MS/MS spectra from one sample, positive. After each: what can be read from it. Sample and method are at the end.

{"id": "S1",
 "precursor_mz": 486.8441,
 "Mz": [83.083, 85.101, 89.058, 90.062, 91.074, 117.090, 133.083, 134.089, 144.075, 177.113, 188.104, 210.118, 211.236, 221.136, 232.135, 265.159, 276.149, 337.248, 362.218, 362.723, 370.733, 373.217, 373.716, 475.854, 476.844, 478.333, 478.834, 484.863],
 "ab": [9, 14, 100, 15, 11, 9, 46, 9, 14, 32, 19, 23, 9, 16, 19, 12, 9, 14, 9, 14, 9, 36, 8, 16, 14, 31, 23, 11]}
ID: Small ions: 144.075 C5H10N3O2+, 91.074 C4H11O2+, 89.058 C4H9O2+, 85.101 C6H13+. Often a marker: 89.058 (polyethylene glycol unit); isomers are possible. RT 445 s.

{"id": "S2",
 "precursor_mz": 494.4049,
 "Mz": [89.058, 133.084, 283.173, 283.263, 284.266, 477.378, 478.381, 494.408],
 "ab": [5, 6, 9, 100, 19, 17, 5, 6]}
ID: Ion formula C26H56NO7+; adduct and structure open. Some main peaks are unassigned, so the spectrum may be mixed. RT 454 s.

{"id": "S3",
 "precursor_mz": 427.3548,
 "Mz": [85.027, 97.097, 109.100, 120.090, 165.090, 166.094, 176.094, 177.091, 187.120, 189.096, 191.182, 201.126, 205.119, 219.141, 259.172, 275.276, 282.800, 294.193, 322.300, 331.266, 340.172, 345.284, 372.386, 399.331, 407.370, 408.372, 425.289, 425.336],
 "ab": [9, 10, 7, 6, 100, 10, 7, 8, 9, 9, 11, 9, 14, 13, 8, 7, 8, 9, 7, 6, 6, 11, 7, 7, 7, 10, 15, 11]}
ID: Small ions: 109.100 C8H13+. RT 448 s.

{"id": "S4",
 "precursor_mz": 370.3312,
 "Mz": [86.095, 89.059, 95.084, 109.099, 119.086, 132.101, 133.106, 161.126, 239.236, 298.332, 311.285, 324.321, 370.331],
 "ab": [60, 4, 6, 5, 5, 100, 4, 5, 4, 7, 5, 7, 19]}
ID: Ion formula C22H44NO3+; adduct and structure open. A better scan would help confirm this. Confidence 0.95. RT 451 s.
Peaks: 370.331 precursor | 239.236 C16H31O+ (loss of C6H13NO2) | 132.101 C6H14NO2+ | 119.086 C9H11+ | 95.084 C7H11+ | 86.095 C5H12N+

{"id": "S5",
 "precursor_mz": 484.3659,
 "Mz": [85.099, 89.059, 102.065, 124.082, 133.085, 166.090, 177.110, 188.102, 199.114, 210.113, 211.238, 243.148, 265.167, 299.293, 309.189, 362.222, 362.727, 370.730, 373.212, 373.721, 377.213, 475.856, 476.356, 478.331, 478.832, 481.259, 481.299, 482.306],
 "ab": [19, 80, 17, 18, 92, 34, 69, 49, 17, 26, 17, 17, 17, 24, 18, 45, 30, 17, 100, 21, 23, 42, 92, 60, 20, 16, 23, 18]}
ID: Best ion formula, uncertain: C27H50NO6+. A better scan would help confirm this. Some main peaks are unassigned, so the spectrum may be mixed. RT 444 s.

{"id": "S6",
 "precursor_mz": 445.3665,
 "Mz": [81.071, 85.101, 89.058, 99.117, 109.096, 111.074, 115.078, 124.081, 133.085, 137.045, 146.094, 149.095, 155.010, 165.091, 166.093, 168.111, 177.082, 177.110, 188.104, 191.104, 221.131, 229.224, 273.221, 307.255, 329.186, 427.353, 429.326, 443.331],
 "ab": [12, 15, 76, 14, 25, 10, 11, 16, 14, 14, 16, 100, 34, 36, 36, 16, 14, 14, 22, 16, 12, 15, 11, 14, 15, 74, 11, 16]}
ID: Best ion formula, uncertain: C29H49O3+. Confidence 0.85. RT 447 s.
Peaks: 427.353 C29H47O2+ (loss of H2O) | 273.221 C19H29O+ (loss of C10H20O2) | 221.131 C17H17+ | 165.091 C10H13O2+ | 149.095 C10H13O+ | 99.117 C7H15+ | 85.101 C6H13+

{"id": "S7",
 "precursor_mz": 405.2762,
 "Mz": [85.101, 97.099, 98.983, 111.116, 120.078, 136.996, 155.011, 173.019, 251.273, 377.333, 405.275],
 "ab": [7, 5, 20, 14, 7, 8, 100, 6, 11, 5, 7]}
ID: Best ion formula, uncertain: C21H42O5P+. RT 446 s.

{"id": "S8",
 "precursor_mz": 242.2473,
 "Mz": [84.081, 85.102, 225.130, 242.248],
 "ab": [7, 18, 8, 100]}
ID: Ion formula C15H32NO+; adduct and structure open. A better scan would help confirm this. RT 453 s.

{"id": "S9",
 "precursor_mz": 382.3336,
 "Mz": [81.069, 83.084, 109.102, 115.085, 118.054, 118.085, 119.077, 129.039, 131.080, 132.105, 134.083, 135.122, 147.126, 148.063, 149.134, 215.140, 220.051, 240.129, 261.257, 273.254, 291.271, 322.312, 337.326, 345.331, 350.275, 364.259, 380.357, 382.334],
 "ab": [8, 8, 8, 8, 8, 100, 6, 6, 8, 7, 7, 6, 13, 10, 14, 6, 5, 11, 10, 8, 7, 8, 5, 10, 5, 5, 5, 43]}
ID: Likely formula C23H43NO3 ([M+H]+, ion C23H44NO3+). Confidence 0.80. RT 447 s.
Peaks: 261.257 C19H33+ (loss of C4H11NO3) | 118.085 C5H12NO2+ | 81.069 C6H9+

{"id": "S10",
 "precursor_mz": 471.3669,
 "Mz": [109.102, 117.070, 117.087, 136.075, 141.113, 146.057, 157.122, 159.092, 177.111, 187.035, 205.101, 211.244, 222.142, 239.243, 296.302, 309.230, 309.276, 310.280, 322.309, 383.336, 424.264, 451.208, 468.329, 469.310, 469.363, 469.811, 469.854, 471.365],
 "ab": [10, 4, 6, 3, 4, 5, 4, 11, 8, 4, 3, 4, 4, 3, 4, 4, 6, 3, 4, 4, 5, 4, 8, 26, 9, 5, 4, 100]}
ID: Best ion formula, uncertain: C27H51O6+. A better scan would help confirm this. RT 449 s.

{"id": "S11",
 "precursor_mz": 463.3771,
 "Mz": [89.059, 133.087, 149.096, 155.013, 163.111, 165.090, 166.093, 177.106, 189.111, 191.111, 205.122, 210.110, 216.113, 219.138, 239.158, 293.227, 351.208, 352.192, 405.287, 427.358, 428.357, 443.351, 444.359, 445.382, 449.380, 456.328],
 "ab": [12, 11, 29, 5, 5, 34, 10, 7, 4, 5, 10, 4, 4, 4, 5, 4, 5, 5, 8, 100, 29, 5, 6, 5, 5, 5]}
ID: Ion formula C29H51O4+; adduct and structure open. RT 447 s.

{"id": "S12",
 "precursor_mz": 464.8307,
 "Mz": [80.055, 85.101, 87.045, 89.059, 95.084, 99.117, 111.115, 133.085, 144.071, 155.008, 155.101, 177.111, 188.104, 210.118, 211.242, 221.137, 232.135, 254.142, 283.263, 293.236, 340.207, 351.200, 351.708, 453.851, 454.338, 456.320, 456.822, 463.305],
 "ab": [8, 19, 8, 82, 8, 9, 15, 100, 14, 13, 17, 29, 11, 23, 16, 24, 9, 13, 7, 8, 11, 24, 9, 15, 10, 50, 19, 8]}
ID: Small ions: 111.115 C8H15+, 99.117 C7H15+, 89.059 C4H9O2+, 85.101 C6H13+. Often a marker: 89.059 (polyethylene glycol unit); isomers are possible. RT 443 s.

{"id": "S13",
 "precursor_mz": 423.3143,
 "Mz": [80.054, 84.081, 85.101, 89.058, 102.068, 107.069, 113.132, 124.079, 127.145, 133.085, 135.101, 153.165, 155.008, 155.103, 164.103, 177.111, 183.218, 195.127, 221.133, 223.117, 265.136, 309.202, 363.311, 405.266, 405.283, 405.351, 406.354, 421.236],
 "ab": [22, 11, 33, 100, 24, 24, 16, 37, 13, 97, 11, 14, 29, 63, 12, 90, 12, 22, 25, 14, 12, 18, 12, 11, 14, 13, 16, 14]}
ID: Small ions: 135.101 C6H15O3+, 113.132 C8H17+, 107.069 C4H11O3+, 89.058 C4H9O2+, 85.101 C6H13+, 84.081 C5H10N+. Often a marker: 89.058 (polyethylene glycol unit); isomers are possible. RT 446 s.

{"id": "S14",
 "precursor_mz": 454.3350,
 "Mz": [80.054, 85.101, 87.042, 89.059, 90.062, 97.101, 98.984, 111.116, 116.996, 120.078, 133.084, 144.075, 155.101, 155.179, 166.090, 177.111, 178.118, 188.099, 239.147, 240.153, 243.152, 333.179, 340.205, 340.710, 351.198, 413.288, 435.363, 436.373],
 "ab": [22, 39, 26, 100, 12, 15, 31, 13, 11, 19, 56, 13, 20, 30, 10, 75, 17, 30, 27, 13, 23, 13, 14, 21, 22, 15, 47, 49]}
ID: Small ions: 155.179 C11H23+, 144.075 C5H10N3O2+, 111.116 C8H15+, 97.101 C7H13+, 89.059 C4H9O2+, 85.101 C6H13+. Often a marker: 89.059 (polyethylene glycol unit); isomers are possible. RT 445 s.

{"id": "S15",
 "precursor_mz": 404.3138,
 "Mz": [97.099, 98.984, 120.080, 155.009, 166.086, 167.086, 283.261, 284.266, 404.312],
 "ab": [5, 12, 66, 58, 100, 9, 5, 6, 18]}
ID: Tentatively Phe-C16:0, CCCCCCCCCCCCCCCC(=O)NC(Cc1ccccc1)C(=O)O or a related isomer (C25H41NO3, [M+H]+). A better scan would help confirm this. Confidence 0.69. RT 450 s.
Chance of each structure for C25H41NO3 [M+H]+: Phe-C16:0, CCCCCCCCCCCCCCCC(=O)NC(Cc1ccccc1)C(=O)O: 39% | not listed: 61%
Peaks: 404.312 precursor | 283.261 C18H35O2+ (loss of C7H7NO) | 166.086 C9H12NO2+ | 120.080 C8H10N+

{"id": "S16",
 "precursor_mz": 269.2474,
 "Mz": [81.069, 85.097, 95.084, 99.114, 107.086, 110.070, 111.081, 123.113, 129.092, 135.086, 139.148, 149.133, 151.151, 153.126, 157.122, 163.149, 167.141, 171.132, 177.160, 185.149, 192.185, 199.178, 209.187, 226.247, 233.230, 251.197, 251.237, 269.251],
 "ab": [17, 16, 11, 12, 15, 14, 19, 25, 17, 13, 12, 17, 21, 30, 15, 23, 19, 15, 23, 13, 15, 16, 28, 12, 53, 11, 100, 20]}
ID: Likely formula C17H32O2 ([M+H]+, ion C17H33O2+). RT 448 s.

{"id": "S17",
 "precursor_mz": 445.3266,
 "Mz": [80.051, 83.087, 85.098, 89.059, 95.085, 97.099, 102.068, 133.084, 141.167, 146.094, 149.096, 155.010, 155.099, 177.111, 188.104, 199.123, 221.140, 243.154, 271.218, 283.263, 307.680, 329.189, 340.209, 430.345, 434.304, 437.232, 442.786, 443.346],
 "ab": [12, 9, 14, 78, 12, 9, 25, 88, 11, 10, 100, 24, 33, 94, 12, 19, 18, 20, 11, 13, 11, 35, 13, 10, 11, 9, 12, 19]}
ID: Small ions: 149.096 C10H13O+, 97.099 C7H13+, 95.085 C7H11+, 89.059 C4H9O2+. Often a marker: 89.059 (polyethylene glycol unit); isomers are possible. RT 445 s.

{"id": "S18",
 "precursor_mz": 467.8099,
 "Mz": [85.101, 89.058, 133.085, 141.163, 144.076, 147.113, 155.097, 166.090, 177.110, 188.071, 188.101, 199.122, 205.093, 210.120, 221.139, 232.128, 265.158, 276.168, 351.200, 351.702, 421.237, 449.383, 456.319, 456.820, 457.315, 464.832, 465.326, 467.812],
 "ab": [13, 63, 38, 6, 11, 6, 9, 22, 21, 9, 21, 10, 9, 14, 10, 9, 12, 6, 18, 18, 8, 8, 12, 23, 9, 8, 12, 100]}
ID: Small ions: 141.163 C10H21+, 89.058 C4H9O2+, 85.101 C6H13+. Often a marker: 89.058 (polyethylene glycol unit); isomers are possible. RT 445 s.

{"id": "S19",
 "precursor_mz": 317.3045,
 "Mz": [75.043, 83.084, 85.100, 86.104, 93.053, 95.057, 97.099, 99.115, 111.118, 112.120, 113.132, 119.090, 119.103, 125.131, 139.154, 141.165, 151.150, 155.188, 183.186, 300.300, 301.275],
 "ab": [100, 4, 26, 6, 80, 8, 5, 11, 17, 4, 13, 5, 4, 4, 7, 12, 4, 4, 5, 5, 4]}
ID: Small ions: 113.132 C8H17+, 99.115 C7H15+, 85.100 C6H13+, 75.043 C3H7O2+. RT 451 s.

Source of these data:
Sample origin: Homo sapiens
Acquired on: maXis
Study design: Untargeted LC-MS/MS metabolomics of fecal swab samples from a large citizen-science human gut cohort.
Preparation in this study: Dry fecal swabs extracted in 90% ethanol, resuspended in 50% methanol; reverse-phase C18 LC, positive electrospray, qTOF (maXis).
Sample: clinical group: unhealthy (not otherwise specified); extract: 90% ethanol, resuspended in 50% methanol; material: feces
Dataset: AmericanGut3K dataset
Keywords: Fecal
